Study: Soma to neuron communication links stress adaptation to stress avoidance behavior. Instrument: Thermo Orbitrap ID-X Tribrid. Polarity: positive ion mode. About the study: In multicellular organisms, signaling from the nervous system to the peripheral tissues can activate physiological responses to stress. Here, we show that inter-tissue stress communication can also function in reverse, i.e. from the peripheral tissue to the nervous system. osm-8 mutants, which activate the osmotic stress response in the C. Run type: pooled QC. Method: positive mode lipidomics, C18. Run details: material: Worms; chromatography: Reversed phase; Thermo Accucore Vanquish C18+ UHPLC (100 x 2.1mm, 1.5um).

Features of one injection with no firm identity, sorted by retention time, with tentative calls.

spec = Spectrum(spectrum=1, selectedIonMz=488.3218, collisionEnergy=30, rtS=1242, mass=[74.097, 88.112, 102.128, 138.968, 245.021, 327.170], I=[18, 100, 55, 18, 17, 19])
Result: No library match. No formula scored well. By mass alone: 102.128 C6H16N+, 88.112 C5H14N+, 74.097 C4H12N+.

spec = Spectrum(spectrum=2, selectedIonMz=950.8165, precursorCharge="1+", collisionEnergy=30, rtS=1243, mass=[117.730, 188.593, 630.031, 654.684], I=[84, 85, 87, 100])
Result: Composition C59H109NNaO6+; not identified further. This ion alone may not settle the call. Some main peaks are unassigned, so the spectrum may be mixed.

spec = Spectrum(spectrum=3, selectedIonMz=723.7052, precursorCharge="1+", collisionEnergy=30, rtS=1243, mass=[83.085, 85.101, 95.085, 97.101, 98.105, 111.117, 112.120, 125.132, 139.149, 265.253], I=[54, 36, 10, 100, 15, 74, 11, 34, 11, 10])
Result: Tentative composition C46H92NO4+. What was isolated is the M+1 isotope of that ion. (p = 0.84)

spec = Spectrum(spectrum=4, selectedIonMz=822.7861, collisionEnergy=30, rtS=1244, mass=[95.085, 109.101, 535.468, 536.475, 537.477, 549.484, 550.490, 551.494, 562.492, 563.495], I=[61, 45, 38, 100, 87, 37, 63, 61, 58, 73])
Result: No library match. No formula scored well. By mass alone: 109.101 C8H13+, 95.085 C7H11+.

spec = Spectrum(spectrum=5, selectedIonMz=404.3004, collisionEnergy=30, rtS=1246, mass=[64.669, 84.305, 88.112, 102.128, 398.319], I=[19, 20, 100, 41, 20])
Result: Composition C21H42NO6+; not identified further. This ion alone may not settle the call. (p = 0.92)

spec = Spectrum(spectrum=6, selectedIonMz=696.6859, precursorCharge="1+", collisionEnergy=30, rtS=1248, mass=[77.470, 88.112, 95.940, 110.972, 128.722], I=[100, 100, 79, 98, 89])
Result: Tentative composition C44H90NO4+. Some main peaks are unassigned, so the spectrum may be mixed.

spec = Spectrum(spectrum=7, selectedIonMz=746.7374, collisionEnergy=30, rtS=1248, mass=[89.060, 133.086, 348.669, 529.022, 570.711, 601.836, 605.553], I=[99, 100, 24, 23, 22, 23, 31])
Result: Tentative composition C49H96NO3+. A better scan would help confirm this. (p = 0.74)

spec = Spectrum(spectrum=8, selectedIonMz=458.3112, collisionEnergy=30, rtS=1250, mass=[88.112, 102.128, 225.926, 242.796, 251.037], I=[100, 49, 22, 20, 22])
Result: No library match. Candidate ion formulas, none certain: C24H44NO7+, score 0.58. By mass alone: 102.128 C6H16N+, 88.112 C5H14N+.

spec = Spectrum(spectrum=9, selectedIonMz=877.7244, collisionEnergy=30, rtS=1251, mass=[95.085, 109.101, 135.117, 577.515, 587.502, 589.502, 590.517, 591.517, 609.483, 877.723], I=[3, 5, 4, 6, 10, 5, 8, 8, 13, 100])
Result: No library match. No formula scored well. By mass alone: 135.117 C10H15+, 109.101 C8H13+, 95.085 C7H11+. The spectrum may be mixed.

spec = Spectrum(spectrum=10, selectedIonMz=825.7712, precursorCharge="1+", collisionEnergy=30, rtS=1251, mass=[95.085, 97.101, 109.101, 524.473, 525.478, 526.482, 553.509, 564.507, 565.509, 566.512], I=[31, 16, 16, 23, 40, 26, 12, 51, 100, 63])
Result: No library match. No formula scored well. By mass alone: 109.101 C8H13+, 97.101 C7H13+, 95.085 C7H11+.

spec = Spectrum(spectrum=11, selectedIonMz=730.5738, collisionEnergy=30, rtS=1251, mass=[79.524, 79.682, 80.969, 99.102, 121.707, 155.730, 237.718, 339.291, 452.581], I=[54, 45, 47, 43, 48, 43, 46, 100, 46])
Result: Composition C41H81NO7P+; not identified further. Some main peaks are unassigned, so the spectrum may be mixed.

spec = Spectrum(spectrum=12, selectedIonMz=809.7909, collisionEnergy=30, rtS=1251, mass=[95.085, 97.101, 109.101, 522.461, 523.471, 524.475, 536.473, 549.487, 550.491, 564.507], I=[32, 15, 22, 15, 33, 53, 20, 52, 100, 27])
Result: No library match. No formula scored well. By mass alone: 109.101 C8H13+, 97.101 C7H13+, 95.085 C7H11+.

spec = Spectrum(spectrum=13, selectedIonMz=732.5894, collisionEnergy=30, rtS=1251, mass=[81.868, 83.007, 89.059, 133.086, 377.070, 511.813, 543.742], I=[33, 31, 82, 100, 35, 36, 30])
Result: Tentative composition C41H83NO7P+. (p = 0.64)

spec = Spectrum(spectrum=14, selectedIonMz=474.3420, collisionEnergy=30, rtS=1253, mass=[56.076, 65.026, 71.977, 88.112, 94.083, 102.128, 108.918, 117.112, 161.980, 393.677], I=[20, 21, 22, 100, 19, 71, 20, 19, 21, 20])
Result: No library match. Candidate ion formulas, none certain: C25H48NO7+, score 0.16. By mass alone: 102.128 C6H16N+, 88.112 C5H14N+.

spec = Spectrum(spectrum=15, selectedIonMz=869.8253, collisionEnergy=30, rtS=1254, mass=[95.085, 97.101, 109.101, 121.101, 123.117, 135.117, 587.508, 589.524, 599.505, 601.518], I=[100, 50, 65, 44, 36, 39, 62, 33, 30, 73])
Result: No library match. No formula scored well. By mass alone: 109.101 C8H13+, 97.101 C7H13+, 95.085 C7H11+.
